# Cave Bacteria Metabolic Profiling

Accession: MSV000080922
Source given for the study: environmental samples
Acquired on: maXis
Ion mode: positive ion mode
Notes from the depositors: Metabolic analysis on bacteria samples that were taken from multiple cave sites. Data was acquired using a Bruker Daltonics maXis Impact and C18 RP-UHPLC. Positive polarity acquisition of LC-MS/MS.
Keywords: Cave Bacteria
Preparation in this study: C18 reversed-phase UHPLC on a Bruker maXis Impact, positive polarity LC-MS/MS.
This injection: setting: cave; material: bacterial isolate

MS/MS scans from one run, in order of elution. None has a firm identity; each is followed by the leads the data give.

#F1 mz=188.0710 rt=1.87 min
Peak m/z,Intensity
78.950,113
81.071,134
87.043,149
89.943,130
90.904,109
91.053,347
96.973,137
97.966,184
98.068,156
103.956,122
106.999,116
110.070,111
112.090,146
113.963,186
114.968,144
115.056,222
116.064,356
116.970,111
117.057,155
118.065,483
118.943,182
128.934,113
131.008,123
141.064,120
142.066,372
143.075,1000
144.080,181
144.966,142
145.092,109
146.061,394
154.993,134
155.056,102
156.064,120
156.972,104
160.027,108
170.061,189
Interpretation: Ion formula C11H10NO2+; adduct and structure open. Much of the strong signal is not assigned to this ion.

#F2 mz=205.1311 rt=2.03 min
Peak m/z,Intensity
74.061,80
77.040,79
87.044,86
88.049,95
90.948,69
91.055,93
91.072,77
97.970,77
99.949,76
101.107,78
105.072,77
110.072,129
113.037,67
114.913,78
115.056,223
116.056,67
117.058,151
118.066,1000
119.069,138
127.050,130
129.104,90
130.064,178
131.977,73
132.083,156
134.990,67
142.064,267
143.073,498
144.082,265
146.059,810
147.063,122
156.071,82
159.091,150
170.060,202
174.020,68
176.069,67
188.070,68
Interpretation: Precursor loses C3H9N to 146.059. Fragments with one fitting formula: 129.104 C6H13N2O+, 101.107 C5H13N2+, 74.061 C3H8NO+. Tentative formulas, best first: C12H17N2O+ (score 0.30, explains 69%). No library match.

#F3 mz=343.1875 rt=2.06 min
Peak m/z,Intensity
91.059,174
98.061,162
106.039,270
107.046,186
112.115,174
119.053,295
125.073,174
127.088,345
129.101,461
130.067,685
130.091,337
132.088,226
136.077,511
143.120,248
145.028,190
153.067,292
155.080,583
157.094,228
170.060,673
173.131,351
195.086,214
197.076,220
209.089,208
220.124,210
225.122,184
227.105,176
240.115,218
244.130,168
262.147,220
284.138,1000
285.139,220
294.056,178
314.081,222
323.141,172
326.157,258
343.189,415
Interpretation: Fragments with one fitting formula: 125.073 C6H9N2O+. No confident formula. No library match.

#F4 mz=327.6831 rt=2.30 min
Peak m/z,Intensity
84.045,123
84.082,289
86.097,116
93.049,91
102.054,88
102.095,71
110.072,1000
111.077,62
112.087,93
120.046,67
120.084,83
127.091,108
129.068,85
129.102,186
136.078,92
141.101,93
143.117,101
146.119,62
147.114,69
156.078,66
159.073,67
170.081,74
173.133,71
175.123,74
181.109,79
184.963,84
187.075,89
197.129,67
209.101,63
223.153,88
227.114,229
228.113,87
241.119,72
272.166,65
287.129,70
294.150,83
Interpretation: Fragments with one fitting formula: 102.054 C4H8NO2+, 86.097 C5H12N+, 84.082 C5H10N+, 84.045 C4H6NO+. Often a marker: 84.082 (lysine or pipecolate immonium); isomers are possible. No confident formula. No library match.

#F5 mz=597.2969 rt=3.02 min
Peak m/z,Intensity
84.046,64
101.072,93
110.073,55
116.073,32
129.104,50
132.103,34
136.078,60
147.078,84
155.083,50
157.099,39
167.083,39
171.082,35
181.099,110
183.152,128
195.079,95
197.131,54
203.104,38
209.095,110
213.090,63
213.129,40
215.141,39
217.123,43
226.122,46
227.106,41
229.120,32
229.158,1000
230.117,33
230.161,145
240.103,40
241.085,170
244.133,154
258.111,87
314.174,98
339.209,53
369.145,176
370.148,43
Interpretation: Fragments with one fitting formula: 101.072 C4H9N2O+, 84.046 C4H6NO+. No confident formula. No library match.

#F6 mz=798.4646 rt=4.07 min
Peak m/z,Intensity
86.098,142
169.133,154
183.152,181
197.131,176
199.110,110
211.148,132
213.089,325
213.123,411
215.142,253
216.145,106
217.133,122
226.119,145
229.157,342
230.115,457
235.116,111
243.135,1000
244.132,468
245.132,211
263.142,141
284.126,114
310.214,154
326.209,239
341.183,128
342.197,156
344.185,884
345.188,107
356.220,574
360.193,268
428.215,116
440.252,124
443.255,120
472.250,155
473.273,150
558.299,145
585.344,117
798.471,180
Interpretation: C37H64N7O12+; most likely C37H63N7O12 as [M+H]+. No structure assigned. Confidence 0.84.
Peak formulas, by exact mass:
798.471 C37H64N7O12+ (precursor)
245.132 C19H17+
226.119 C10H16N3O3+
217.133 C13H17N2O+
215.142 C15H19O+
213.123 C10H17N2O3+
211.148 C16H19+
169.133 C9H17N2O+
86.098 C5H12N+

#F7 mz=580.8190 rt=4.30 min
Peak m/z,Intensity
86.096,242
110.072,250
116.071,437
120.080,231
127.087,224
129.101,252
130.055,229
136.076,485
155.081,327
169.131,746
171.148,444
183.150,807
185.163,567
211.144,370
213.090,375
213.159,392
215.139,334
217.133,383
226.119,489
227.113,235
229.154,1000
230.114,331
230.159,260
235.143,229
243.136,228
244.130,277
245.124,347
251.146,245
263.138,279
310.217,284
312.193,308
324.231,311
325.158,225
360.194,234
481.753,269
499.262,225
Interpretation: Fragments with one fitting formula: 116.071 C5H10NO2+, 86.096 C5H12N+. Often a marker: 86.096 (leucine or isoleucine immonium); isomers are possible. No confident formula. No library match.

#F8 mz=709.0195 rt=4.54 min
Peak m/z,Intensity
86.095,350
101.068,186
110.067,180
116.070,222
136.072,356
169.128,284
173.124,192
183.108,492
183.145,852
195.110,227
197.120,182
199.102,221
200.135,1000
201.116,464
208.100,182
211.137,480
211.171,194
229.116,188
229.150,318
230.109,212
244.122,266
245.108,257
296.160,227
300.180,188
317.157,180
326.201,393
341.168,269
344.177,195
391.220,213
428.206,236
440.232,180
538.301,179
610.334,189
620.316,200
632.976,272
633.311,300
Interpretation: Fragments with one fitting formula: 116.070 C5H10NO2+, 86.095 C5H12N+. Often a marker: 86.095 (leucine or isoleucine immonium); isomers are possible. No confident formula. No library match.

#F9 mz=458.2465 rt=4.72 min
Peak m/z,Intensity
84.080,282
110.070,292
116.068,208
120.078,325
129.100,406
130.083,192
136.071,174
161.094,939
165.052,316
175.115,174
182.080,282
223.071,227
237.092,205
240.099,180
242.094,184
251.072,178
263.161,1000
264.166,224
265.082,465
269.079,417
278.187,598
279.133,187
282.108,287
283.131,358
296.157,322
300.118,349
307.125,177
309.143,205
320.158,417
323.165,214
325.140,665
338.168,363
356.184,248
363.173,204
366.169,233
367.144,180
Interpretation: Precursor loses C6H12O6 to 278.187. Fragments with one fitting formula: 84.080 C5H10N+. Often a marker: 84.080 (lysine or pipecolate immonium); isomers are possible. No confident formula. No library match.

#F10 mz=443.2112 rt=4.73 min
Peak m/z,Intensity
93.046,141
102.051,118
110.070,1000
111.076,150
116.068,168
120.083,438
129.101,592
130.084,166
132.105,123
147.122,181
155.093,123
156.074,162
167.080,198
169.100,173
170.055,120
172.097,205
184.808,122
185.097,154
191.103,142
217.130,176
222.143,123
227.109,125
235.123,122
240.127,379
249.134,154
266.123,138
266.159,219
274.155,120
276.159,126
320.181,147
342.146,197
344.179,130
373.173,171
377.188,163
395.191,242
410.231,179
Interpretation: Tentative formulas, best first: C23H31N4O3S+ (score 0.09, explains 91%). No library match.

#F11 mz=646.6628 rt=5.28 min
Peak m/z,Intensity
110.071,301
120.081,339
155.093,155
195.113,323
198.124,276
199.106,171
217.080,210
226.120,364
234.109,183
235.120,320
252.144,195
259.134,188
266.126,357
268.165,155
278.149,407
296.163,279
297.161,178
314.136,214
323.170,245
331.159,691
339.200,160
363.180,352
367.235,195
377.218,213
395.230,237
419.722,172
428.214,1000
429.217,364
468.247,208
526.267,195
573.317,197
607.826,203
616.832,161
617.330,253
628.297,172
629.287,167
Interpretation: No confident formula. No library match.

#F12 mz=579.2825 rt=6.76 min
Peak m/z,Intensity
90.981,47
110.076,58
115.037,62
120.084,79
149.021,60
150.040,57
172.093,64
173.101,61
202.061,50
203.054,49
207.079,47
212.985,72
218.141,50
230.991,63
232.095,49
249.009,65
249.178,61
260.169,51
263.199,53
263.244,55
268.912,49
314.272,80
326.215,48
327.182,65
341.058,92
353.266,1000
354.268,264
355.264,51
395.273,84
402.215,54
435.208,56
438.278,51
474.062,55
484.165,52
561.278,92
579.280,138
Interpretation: A weak lead: SQMG 16:0, C25H48O11S, [M+Na]+. Confidence 0.58.
Peak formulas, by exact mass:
579.280 C25H48NaO11S+ (precursor)
435.208 C20H35O8S+
395.273 C21H40NaO5+
249.009 C8H9O7S+
173.101 C9H17OS+
115.037 C3H8NaO3+

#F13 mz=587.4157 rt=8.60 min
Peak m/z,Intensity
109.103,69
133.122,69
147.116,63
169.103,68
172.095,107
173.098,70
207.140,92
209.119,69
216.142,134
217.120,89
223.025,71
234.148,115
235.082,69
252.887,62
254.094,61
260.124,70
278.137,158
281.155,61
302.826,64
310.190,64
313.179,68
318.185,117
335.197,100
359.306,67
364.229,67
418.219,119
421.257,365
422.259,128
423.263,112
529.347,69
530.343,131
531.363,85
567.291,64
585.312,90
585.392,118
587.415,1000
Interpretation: Fragments with one fitting formula: 133.122 C7H17O2+, 109.103 C8H13+. No confident formula. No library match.
